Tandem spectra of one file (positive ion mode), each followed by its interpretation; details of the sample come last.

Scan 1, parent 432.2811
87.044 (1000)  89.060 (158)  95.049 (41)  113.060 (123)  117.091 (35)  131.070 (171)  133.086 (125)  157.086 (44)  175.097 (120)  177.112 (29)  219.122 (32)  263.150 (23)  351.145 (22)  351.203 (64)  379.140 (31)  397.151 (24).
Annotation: Fragments with one fitting formula: 133.086 C6H13O3+, 131.070 C6H11O3+, 113.060 C6H9O2+, 89.060 C4H9O2+, 87.044 C4H7O2+. Often a marker: 89.060 (polyethylene glycol unit); isomers are possible. Eluted at 4.5 min.

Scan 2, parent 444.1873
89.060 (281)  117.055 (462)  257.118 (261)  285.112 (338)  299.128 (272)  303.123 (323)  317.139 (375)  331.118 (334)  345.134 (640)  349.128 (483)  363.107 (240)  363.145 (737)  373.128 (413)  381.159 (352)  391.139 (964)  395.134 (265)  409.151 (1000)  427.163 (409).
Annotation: Fragments with one fitting formula: 117.055 C5H9O3+, 89.060 C4H9O2+. Often a marker: 89.060 (polyethylene glycol unit); isomers are possible. Eluted at 4.6 min.

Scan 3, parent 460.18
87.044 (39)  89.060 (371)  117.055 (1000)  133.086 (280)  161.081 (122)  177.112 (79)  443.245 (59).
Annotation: Fragments with one fitting formula: 161.081 C7H13O4+, 133.086 C6H13O3+, 117.055 C5H9O3+, 89.060 C4H9O2+. Often a marker: 133.086 (polyethylene glycol unit), 89.060 (polyethylene glycol unit); isomers are possible. Eluted at 4.6 min.

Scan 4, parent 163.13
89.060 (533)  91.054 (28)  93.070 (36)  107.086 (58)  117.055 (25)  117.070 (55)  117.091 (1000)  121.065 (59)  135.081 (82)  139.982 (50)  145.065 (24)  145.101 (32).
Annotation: Fragments with one fitting formula: 117.091 C6H13O2+, 89.060 C4H9O2+. Often a marker: 89.060 (polyethylene glycol unit); isomers are possible. Eluted at 4.6 min.

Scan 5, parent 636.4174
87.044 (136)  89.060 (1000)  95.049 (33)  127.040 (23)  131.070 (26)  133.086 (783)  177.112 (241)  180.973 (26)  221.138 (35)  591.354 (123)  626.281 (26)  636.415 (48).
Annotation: Fragments with one fitting formula: 133.086 C6H13O3+, 89.060 C4H9O2+, 87.044 C4H7O2+. Often a marker: 133.086 (polyethylene glycol unit), 89.060 (polyethylene glycol unit); isomers are possible. Eluted at 4.6 min.

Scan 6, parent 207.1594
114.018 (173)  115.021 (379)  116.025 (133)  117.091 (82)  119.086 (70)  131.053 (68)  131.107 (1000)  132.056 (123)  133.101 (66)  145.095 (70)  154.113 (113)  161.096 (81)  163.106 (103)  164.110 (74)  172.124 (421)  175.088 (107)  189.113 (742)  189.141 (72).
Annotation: Fragments with one fitting formula: 131.107 C7H15O2+, 117.091 C6H13O2+. Eluted at 4.6 min.

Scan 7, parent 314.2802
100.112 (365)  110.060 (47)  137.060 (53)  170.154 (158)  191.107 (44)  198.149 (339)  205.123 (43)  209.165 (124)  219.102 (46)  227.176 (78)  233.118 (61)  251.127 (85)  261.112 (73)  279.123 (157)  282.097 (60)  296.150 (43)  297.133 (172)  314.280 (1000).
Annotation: Fragments with one fitting formula: 170.154 C10H20NO+, 110.060 C6H8NO+, 100.112 C6H14N+. Eluted at 4.6 min.

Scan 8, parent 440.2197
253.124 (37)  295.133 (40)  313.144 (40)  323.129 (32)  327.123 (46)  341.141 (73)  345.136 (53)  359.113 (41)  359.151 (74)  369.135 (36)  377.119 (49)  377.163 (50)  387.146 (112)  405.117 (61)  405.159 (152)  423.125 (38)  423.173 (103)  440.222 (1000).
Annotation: No annotation. Eluted at 4.6 min.

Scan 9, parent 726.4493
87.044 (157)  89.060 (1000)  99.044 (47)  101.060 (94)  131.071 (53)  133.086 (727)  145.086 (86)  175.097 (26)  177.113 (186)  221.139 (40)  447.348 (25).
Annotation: Fragments with one fitting formula: 145.086 C7H13O3+, 133.086 C6H13O3+, 131.071 C6H11O3+, 101.060 C5H9O2+, 89.060 C4H9O2+, 87.044 C4H7O2+. Often a marker: 133.086 (polyethylene glycol unit), 89.060 (polyethylene glycol unit); isomers are possible. Eluted at 4.6 min.

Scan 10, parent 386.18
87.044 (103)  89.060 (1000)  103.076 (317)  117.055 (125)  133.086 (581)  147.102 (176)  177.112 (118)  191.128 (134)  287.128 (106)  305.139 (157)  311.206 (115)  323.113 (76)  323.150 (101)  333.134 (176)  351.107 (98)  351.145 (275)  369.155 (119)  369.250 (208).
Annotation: Fragments with one fitting formula: 147.102 C7H15O3+, 133.086 C6H13O3+, 117.055 C5H9O3+, 103.076 C5H11O2+, 89.060 C4H9O2+, 87.044 C4H7O2+. Often a marker: 133.086 (polyethylene glycol unit), 89.060 (polyethylene glycol unit); isomers are possible. Eluted at 4.6 min.

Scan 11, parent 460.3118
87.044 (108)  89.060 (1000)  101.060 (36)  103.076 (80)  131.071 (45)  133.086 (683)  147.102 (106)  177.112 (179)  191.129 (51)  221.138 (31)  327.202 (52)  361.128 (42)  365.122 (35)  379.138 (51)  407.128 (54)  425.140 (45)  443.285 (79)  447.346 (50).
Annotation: Fragments with one fitting formula: 147.102 C7H15O3+, 133.086 C6H13O3+, 103.076 C5H11O2+, 89.060 C4H9O2+, 87.044 C4H7O2+. Often a marker: 133.086 (polyethylene glycol unit), 89.060 (polyethylene glycol unit); isomers are possible. Eluted at 4.7 min.

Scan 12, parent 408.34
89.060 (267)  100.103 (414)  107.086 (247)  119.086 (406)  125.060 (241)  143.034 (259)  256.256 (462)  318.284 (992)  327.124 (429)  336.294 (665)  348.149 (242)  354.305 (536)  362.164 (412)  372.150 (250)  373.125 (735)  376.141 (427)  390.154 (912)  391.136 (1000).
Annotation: Fragments with one fitting formula: 143.034 C6H7O4+, 107.086 C8H11+, 89.060 C4H9O2+. Often a marker: 89.060 (polyethylene glycol unit); isomers are possible. Eluted at 4.7 min.

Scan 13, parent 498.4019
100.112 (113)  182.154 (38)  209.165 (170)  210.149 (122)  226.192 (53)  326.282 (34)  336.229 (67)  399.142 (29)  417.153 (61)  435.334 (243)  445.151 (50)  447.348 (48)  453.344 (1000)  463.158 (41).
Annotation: Fragments with one fitting formula: 100.112 C6H14N+. Eluted at 4.7 min.

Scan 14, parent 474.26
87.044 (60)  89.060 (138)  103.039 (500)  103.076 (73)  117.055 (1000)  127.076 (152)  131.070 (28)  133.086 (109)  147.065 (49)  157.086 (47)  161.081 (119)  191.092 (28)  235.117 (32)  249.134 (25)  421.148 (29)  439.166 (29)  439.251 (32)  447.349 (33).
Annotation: Fragments with one fitting formula: 161.081 C7H13O4+, 133.086 C6H13O3+, 127.076 C7H11O2+, 117.055 C5H9O3+, 103.076 C5H11O2+, 103.039 C4H7O3+, 89.060 C4H9O2+, 87.044 C4H7O2+. Eluted at 4.7 min.

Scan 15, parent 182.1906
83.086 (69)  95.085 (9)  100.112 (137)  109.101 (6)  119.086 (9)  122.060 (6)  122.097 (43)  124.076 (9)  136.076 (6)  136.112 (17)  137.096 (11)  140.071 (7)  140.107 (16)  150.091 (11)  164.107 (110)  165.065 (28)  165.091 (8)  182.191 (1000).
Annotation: Fragments with one fitting formula: 100.112 C6H14N+, 95.085 C7H11+, 83.086 C6H11+. Eluted at 4.7 min.

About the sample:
Source given for the study: environmental samples
Acquired on: Q Exactive
Study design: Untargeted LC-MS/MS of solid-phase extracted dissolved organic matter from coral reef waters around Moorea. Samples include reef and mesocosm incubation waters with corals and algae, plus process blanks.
Setting: coral reef, Moorea
Material: reef seawater dissolved organic matter (PPL extract)
Extract: solid-phase extraction (PPL)
Study: Environmental Metabolomics from coral reef DOM from Moorea
MassIVE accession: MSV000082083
